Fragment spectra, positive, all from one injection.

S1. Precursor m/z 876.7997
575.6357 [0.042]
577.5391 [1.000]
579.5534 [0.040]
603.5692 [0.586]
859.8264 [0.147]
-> Best ion formula, uncertain: C55H106NO6+. Elutes at 28.3 min.

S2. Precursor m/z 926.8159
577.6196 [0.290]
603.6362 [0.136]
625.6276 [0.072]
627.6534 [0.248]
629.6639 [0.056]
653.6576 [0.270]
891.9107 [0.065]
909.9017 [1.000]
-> Best ion formula, uncertain: C59H108NO6+. This scan alone may not settle the call. Some main peaks are unassigned, so the spectrum may be mixed. Elutes at 28.0 min.

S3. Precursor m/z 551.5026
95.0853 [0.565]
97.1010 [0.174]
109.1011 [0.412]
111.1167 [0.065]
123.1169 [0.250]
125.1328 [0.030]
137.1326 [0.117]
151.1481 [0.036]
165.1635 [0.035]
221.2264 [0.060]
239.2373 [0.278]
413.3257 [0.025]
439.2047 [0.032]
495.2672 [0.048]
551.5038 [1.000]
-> Ion formula C35H67O4+; adduct and structure open. Class: Glycerolipids. Elutes at 28.4 min.
Annotated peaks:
  551.5038 = C35H67O4+ (precursor)
  239.2373 = C16H31O+
  221.2264 = C16H29+
  165.1635 = C12H21+
  151.1481 = C11H19+
  137.1326 = C10H17+
  125.1328 = C9H17+
  123.1169 = C9H15+
  111.1167 = C8H15+
  109.1011 = C8H13+
  97.1010 = C7H13+
  95.0853 = C7H11+

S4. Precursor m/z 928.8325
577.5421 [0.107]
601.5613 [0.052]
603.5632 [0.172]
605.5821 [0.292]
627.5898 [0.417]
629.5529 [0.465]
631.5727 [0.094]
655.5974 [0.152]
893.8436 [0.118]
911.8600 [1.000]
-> Ion formula C59H110NO6+; adduct and structure open. Elutes at 28.4 min.

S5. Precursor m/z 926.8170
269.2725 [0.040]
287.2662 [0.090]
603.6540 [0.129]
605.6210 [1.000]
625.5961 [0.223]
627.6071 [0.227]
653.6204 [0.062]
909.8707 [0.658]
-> Ion C59H108NO6+, likely [M+NH4]+ of C59H104O6; structure open. Elutes at 28.1 min.
Annotated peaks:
  627.6071 = C43H79O2+
  605.6210 = C41H81O2+

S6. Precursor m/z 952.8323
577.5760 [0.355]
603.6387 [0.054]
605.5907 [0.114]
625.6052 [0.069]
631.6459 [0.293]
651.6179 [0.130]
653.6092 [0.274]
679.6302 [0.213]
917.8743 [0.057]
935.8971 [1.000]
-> Best ion formula, uncertain: C61H110NO6+. Elutes at 28.1 min.

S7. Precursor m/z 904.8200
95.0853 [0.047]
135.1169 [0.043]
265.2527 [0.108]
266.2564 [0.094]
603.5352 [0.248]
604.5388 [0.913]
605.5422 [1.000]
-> Best ion formula, uncertain: C57H108NO6+. What was isolated is the M+2 isotope of that ion. Elutes at 28.2 min.

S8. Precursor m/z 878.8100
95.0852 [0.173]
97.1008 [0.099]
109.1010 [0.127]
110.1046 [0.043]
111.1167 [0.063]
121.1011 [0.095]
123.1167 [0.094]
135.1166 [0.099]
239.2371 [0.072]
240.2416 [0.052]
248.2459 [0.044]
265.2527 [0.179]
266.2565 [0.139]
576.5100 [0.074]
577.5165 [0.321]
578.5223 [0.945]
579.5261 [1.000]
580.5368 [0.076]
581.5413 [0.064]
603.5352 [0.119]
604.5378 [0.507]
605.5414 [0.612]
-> Best ion formula, uncertain: C55H106NO6+. What was isolated is the M+2 isotope of that ion. Elutes at 28.3 min.

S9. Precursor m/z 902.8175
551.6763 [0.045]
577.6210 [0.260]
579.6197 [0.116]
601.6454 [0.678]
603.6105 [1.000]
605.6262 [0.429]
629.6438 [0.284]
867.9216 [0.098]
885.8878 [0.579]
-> Ion C57H108NO6+, likely [M+NH4]+ of C57H104O6; structure open. Elutes at 28.5 min.

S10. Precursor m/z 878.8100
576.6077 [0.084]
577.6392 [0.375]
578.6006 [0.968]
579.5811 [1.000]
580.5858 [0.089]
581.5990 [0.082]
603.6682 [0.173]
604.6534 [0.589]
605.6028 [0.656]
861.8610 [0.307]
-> Best ion formula, uncertain: C55H106NO6+. What was isolated is the M+2 isotope of that ion. Elutes at 28.3 min.

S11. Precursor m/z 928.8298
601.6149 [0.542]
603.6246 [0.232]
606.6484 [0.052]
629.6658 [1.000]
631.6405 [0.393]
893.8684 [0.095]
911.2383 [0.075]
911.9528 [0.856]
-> Best ion formula, uncertain: C59H110NO6+. Elutes at 28.3 min.

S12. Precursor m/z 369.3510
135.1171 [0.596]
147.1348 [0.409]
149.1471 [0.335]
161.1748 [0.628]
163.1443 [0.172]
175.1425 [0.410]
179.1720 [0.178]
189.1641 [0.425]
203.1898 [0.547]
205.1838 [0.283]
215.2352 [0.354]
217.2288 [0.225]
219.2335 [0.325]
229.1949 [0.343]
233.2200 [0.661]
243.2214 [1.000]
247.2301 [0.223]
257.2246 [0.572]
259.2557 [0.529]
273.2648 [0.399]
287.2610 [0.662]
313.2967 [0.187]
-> Best ion formula, uncertain: C27H45+. This scan alone may not settle the call. Some main peaks are unassigned, so the spectrum may be mixed. Elutes at 28.3 min.

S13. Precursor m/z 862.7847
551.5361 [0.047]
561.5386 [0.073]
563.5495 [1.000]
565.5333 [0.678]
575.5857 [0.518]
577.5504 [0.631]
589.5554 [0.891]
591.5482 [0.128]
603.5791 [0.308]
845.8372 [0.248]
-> Best ion formula, uncertain: C54H104NO6+. This scan alone may not settle the call. Elutes at 28.1 min.

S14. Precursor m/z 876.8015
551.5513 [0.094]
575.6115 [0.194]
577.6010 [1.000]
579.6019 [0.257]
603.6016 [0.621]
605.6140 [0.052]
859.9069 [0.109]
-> Best ion formula, uncertain: C55H106NO6+. This scan alone may not settle the call. Elutes at 28.5 min.

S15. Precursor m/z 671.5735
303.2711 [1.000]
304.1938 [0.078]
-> Ion formula C45H76NaO2+; adduct and structure open. This scan alone may not settle the call. Elutes at 28.5 min.

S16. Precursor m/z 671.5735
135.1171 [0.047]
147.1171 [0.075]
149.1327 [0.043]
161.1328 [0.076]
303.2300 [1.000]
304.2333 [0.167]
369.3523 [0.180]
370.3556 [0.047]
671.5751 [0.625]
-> A weak lead: CE 18:2, C45H76O2, [M+Na]+. Elutes at 28.5 min.
Annotated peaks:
  671.5751 = C45H76NaO2+ (precursor)
  369.3523 = C27H45+
  303.2300 = C18H32NaO2+
  161.1328 = C12H17+
  149.1327 = C11H17+
  147.1171 = C11H15+
  135.1171 = C10H15+

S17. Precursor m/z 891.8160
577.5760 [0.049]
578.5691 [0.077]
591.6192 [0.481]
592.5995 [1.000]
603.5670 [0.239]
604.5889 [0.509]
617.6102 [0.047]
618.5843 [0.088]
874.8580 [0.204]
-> Best ion formula, uncertain: C56H108NO6+. What was isolated is the M+1 isotope of that ion. Elutes at 28.4 min.

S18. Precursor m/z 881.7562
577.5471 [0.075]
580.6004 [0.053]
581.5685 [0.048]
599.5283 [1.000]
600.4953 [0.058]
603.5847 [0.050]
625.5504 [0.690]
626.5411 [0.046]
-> Ion formula C55H102NaO6+; adduct and structure open. This scan alone may not settle the call. Elutes at 28.2 min.

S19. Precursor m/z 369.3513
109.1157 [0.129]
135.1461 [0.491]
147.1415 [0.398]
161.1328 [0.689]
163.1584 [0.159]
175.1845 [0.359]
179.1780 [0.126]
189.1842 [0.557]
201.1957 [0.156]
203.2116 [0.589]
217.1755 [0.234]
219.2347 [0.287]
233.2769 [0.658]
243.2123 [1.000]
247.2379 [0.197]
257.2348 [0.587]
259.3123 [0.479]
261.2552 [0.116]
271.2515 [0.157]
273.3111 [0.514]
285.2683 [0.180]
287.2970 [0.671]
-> Ion formula C27H45+; adduct and structure open. This scan alone may not settle the call. Some main peaks are unassigned, so the spectrum may be mixed. Elutes at 28.4 min.

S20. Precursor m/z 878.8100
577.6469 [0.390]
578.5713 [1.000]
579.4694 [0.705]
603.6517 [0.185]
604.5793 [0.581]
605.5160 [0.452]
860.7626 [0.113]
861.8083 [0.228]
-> Best ion formula, uncertain: C55H106NO6+. What was isolated is the M+2 isotope of that ion. Elutes at 28.2 min.

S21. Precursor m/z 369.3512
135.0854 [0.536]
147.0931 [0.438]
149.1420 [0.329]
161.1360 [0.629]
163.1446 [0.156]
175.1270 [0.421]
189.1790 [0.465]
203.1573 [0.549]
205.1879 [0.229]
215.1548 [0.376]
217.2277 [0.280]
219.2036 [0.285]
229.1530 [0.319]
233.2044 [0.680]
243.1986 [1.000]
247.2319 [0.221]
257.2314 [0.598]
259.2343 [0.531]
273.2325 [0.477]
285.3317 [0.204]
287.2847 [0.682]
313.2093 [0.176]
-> Best ion formula, uncertain: C27H45+. This scan alone may not settle the call. Some main peaks are unassigned, so the spectrum may be mixed. Elutes at 28.1 min.

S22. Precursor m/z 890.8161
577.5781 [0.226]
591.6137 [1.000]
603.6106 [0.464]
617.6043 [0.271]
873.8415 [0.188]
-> Best ion formula, uncertain: C56H108NO6+. Elutes at 28.4 min.

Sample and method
Organism or sample type: Homo sapiens
Instrument: LTQ Velos ETD
Sample: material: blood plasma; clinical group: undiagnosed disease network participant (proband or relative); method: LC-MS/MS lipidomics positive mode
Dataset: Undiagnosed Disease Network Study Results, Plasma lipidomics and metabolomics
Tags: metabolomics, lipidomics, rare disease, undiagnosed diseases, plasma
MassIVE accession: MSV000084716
